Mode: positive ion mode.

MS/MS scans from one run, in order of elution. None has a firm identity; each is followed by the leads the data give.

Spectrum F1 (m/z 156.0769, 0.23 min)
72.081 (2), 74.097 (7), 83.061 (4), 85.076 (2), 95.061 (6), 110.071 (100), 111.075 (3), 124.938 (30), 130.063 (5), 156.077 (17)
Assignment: Likely histidine, NC(Cc1c[nH]cn1)C(=O)O (C6H9N3O2, [M+H]+). Class: Carboxylic acids and derivatives. (p = 0.83).
Fragment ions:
  m/z 95.061 C5H7N2+ (CH3NO2 lost)
  m/z 110.071 C5H8N3+ histidine immonium
  m/z 156.077 C6H10N3O2+ precursor
Chance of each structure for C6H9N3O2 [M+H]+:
  histidine, NC(Cc1c[nH]cn1)C(=O)O (83%)
  other (17%)

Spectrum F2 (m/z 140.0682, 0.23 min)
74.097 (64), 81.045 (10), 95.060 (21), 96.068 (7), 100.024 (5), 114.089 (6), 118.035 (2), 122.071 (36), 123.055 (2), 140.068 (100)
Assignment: Fragments with one fitting formula: 95.060 C5H7N2+, 81.045 C4H5N2+.

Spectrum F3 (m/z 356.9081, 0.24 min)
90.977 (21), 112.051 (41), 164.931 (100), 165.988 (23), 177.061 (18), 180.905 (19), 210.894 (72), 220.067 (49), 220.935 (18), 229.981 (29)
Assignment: Reads as inorganic or metal-containing ion. (p = 0.80)
